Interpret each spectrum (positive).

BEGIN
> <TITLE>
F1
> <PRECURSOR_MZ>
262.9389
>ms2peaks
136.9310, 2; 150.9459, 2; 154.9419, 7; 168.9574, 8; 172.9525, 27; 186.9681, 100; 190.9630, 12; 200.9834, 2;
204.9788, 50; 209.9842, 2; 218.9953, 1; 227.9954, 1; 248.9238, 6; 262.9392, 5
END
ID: Likely inorganic or metal-containing ion. Confidence 0.80. tR 323 s.

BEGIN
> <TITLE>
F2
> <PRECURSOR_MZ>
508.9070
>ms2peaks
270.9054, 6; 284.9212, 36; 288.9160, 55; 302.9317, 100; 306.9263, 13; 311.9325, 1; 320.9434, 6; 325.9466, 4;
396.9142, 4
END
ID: Likely inorganic or metal-containing ion. Confidence 0.80. tR 324 s.

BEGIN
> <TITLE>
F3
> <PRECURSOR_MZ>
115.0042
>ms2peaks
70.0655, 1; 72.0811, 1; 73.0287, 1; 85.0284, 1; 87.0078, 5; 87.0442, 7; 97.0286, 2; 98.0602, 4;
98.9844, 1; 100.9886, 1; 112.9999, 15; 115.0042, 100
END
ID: By mass alone: 87.0078 C3H3O3+. tR 324 s.

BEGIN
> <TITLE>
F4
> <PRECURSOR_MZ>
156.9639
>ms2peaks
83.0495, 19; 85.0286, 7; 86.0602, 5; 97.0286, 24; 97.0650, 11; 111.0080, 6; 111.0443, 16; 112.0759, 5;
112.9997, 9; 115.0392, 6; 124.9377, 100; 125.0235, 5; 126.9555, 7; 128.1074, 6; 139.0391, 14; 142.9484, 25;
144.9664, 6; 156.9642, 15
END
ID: Mass differences fit CH4O to 124.9377. tR 325 s.

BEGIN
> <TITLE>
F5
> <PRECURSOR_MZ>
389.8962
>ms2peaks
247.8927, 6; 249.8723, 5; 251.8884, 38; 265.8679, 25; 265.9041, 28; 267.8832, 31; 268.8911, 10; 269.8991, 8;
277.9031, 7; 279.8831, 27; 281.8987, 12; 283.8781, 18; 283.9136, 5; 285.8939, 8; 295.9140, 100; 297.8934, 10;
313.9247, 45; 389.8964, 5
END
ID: Likely inorganic or metal-containing ion. Confidence 0.80. tR 325 s.

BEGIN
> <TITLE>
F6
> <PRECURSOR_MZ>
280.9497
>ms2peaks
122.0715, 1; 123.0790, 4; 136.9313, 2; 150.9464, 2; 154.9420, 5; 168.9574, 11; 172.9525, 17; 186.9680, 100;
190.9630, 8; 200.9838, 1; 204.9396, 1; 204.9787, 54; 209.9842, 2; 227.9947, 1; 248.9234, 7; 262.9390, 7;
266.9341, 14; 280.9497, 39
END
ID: Likely inorganic or metal-containing ion. Confidence 0.80. tR 329 s.

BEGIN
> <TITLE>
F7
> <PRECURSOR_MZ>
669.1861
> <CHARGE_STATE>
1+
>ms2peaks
171.0276, 1; 213.0372, 1; 287.0735, 1; 305.0837, 13 = C10H18NaO9+; 318.1536, 1; 327.0711, 1; 329.0879, 1 = C14H17O9+; 387.0911, 6;
403.1211, 4 = C15H24NaO11+; 419.1185, 2 = C17H23O12+; 461.1273, 1; 479.1379, 24 = C17H28NaO14+; 519.1318, 1 = C19H28NaO15+; 521.1500, 4; 593.1695, 1; 609.1667, 1;
651.1768, 2 = C24H36NaO19+ (loss of H2O); 669.1860, 100 = C24H38NaO20+ precursor
END
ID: Likely formula C24H38O20 ([M+Na]+, ion C24H38NaO20+). Likely class: Organooxygen compounds. Confidence 0.83. tR 330 s.

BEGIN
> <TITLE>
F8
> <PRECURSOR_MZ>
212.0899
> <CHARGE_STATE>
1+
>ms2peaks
86.0602, 7 = C4H8NO+; 98.0602, 10 = C5H8NO+; 111.0442, 8 = C6H7O2+; 114.0550, 7 = C5H8NO2+ (loss of C3H7NaO2); 124.0758, 5 = C7H10NO+ (loss of CH5NaO3); 136.0759, 7 = C8H10NO+ (loss of H5NaO3); 138.0917, 8 = C8H12NO+ (loss of H3NaO3); 152.0704, 8 = C8H10NO2+ (loss of H5NaO2);
166.0842, 96 = C7H13NNaO2+ (loss of CH2O2); 170.9142, 7; 176.9253, 7; 184.0981, 5; 188.9248, 28; 194.0813, 14; 202.9408, 6; 203.9117, 5;
206.9359, 7; 212.0901, 100 = C8H15NNaO4+ precursor
END
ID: Likely formula C8H15NO4 ([M+Na]+, ion C8H15NNaO4+). A better scan would help confirm this. Confidence 0.74. tR 331 s.

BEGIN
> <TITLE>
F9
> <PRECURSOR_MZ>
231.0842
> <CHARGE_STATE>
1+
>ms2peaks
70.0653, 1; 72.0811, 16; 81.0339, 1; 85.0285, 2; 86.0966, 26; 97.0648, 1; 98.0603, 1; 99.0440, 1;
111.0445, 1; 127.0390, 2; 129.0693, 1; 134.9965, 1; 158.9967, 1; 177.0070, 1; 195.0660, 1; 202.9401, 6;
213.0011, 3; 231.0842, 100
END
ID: By mass alone: 72.0811 C4H10N+. tR 332 s.

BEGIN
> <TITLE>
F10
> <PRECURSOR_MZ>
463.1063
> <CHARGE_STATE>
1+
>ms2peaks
81.0737, 1; 93.0593, 1; 112.9997, 1; 226.0460, 2; 227.0535, 1 = C8H12NaO6+; 234.1725, 1; 243.0479, 15 = C8H12NaO7+; 269.0643, 1;
281.0632, 1; 299.0742, 4 = C11H16NaO8+; 301.3442, 1; 371.0608, 2 = C15H15O11+ (loss of CH9NaO3); 373.0760, 4; 389.0702, 14 = C13H18NaO12+ (loss of C3H6O2); 445.0941, 4 = C16H22NaO13+ (loss of H2O); 463.1067, 100 = C16H24NaO14+ precursor
END
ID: Best ion formula, uncertain: C16H24NaO14+. Confidence 0.81. tR 336 s.

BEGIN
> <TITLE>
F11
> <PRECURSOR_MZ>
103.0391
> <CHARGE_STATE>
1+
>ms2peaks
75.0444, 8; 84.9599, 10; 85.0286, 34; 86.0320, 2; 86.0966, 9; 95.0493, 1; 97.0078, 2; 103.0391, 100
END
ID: Mass differences fit H2O to 85.0286, CO to 75.0444. By mass alone: 85.0286 C4H5O2+, 75.0444 C3H7O2+. tR 337 s.

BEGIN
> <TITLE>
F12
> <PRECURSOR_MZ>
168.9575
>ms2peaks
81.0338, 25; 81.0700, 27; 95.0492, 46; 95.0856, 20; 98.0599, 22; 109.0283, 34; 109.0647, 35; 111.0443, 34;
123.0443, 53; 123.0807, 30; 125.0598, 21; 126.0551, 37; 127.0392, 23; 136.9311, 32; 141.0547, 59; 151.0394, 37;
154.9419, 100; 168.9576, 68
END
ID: Likely metal adduct ion. A better scan would help confirm this. Confidence 0.82. tR 338 s.

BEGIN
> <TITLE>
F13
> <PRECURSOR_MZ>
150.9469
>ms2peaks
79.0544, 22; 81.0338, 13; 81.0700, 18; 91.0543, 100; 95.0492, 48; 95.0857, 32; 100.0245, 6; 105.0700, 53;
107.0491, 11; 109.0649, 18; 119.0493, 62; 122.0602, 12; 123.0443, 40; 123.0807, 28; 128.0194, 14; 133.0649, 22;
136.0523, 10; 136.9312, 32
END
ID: No annotation. tR 339 s.

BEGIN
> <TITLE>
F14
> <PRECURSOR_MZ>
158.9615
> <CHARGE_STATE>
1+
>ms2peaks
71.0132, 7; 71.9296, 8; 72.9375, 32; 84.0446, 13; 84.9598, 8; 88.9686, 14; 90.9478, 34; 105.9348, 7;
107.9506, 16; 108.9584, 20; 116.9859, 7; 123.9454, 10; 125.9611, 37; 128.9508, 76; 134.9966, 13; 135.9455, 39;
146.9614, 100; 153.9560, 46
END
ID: Likely inorganic or metal-containing ion. Confidence 0.80. tR 342 s.

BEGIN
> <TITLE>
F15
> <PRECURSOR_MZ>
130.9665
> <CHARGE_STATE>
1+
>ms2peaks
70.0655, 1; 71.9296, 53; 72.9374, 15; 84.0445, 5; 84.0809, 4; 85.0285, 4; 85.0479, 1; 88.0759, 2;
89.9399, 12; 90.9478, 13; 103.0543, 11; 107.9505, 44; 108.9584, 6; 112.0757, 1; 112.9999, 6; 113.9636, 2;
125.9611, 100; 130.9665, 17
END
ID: Likely inorganic or metal-containing ion. Confidence 0.80. tR 342 s.

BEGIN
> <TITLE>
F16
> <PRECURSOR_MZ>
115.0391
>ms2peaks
70.0655, 3; 71.0132, 2; 72.9374, 2; 73.0288, 3 = C3H5O2+ (loss of C2H2O); 74.9379, 6; 85.0285, 3 = C4H5O2+ (loss of CH2O); 87.0078, 21 = C3H3O3+ (loss of C2H4); 87.0442, 44 = C4H7O2+ (loss of CO);
88.9685, 5; 90.9478, 3; 91.9483, 2; 92.9482, 6; 97.0285, 10 = C5H5O2+ (loss of H2O); 106.9788, 2; 108.9583, 2; 110.9589, 3;
113.0000, 2; 115.0391, 100 = C5H7O3+ precursor
END
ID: Likely formula C5H6O3 ([M+H]+, ion C5H7O3+). A better scan would help confirm this. Confidence 0.83. tR 344 s.
Structure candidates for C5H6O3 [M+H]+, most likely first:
  CC1=C(O)C(=O)CO1: 0.14
  2,3-dihydro-1,4-dioxepin-5-one, O=C1C=COCCO1: 0.07
  oxane-2,4-dione, O=C1CCOC(=O)C1: 0.04
  not listed: 0.75

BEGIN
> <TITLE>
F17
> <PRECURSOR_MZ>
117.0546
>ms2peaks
71.0132, 9 = C3H3O2+ (loss of C2H6O); 71.0495, 100 = C4H7O+ (loss of CH2O2); 72.9375, 9; 73.0288, 56 = C3H5O2+ (loss of C2H4O); 76.9335, 9; 81.0337, 18 = C5H5O+ (loss of 2 H2O); 90.9479, 11; 93.0368, 6;
94.0363, 8; 94.9436, 11; 97.0077, 6; 98.9756, 6; 98.9843, 19; 99.0442, 85 = C5H7O2+ (loss of H2O); 108.9586, 6; 111.9569, 6;
115.0542, 12; 117.0548, 51 = C5H9O3+ precursor
END
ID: Likely formula C5H8O3 ([M+H]+, ion C5H9O3+). Confidence 0.73. tR 344 s.

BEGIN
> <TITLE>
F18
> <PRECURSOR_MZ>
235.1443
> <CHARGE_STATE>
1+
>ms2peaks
72.0811, 19 = C4H10N+; 89.1075, 16 = C4H13N2+; 91.0542, 3; 115.0867, 1; 119.0493, 13 = C8H7O+; 147.0442, 100 = C9H7O2+ (loss of C4H12N2); 161.0597, 2; 189.0548, 2;
189.0912, 1; 218.1179, 8 = C13H16NO2+ (loss of NH3); 235.1444, 12 = C13H19N2O2+ precursor
END
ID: [M+H]+ of C13H18N2O2; probably Coumaroyl putrescin, NCCCCNC(=O)C=Cc1ccc(O)cc1 or a near isomer. Confidence 0.83. tR 347 s.
Structure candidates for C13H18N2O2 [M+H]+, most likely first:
  Coumaroyl putrescin, NCCCCNC(=O)C=Cc1ccc(O)cc1: 0.45
  not listed: 0.55

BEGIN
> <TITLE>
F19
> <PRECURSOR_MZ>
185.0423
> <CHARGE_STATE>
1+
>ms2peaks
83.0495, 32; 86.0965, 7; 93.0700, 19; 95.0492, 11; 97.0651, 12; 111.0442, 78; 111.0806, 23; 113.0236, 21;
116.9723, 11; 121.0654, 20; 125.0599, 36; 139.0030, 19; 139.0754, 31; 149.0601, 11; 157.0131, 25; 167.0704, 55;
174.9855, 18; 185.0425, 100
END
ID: Best ion formula, uncertain: C6H10NaO5+. tR 350 s.

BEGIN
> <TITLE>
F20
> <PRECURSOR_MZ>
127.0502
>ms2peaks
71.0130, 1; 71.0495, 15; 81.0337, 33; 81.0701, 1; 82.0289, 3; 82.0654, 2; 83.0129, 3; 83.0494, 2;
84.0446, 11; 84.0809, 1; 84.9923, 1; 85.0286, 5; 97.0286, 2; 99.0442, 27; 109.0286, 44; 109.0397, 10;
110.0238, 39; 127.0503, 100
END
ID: The ion is C5H7N2O2+. tR 354 s.

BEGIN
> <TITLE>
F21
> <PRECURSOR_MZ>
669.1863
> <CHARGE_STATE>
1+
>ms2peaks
173.0424, 1; 213.0376, 2 = C7H10NaO6+; 305.0838, 15 = C10H18NaO9+; 327.0670, 2 = C21H11O4+; 329.0838, 1 = C12H18NaO9+; 387.0894, 5 = C14H20NaO11+; 403.1225, 4; 419.1159, 4 = C15H24NaO12+;
438.9695, 1; 461.1272, 1 = C17H26NaO13+; 479.1374, 21 = C17H28NaO14+; 519.1310, 1; 521.1481, 5 = C19H30NaO15+; 577.1750, 1; 593.1664, 1; 609.1652, 1;
651.1791, 1; 669.1862, 100 = C24H38NaO20+ precursor
END
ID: Likely formula C24H38O20 ([M+Na]+, ion C24H38NaO20+). Confidence 0.83. tR 356 s.

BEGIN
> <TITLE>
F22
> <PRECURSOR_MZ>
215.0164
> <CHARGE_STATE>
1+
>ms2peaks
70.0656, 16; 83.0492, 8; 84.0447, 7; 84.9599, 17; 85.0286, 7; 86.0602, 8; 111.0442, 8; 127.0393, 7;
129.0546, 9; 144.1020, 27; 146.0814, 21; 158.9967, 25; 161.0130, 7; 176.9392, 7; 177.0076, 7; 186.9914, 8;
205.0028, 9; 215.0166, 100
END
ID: By mass alone: 85.0286 C4H5O2+. tR 358 s.

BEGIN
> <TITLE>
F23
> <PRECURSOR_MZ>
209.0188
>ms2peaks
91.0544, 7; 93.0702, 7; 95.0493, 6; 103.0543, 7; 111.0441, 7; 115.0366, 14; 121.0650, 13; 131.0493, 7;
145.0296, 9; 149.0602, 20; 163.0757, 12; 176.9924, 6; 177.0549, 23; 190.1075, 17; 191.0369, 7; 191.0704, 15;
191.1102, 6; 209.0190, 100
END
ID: The ion is C4H11NaO6P+. A better scan would help confirm this. tR 358 s.

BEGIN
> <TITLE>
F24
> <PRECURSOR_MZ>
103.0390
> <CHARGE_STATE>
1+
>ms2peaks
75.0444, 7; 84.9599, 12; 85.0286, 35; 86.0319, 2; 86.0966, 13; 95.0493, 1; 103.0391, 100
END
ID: Mass differences fit H2O to 85.0286, CO to 75.0444. By mass alone: 85.0286 C4H5O2+, 75.0444 C3H7O2+. tR 373 s.

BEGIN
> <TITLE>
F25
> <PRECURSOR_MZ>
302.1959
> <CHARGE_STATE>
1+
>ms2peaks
81.0702, 12 = C6H9+; 84.0809, 7 = C5H10N+; 95.0858, 1; 101.0236, 1; 102.0915, 100 = C5H12NO+; 112.0998, 1; 123.1169, 26 = C9H15+; 128.1069, 4;
184.1704, 1; 302.1961, 49 = C15H28NO5+ precursor
END
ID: Tentatively CC1(C)CC(OC(=O)CCC(=O)O)CC(C)(C)N1CCO (C15H27NO5, [M+H]+). Confidence 0.66. tR 375 s.
Structure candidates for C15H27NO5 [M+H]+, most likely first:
  CC1(C)CC(OC(=O)CCC(=O)O)CC(C)(C)N1CCO: 0.66
  CC1(C)CC(O)CC(C)(C)N1CCOC(=O)CCC(=O)O: 0.05
  CCON1C(C)(C)CC(OC(=O)CCC(=O)O)CC1(C)C: 0.04
  CC(O)N1C(C)(C)CC(OC(=O)CCC(=O)O)CC1(C)C: 0.03
  not listed: 0.22

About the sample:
Source given for the study: Solanum lycopersicum
MS platform: Q Exactive
Preparation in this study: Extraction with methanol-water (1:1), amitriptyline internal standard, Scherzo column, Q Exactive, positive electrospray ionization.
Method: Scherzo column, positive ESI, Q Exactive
Extract: methanol-water (1:1)
Title: Tomato Endophyte Positive Mode
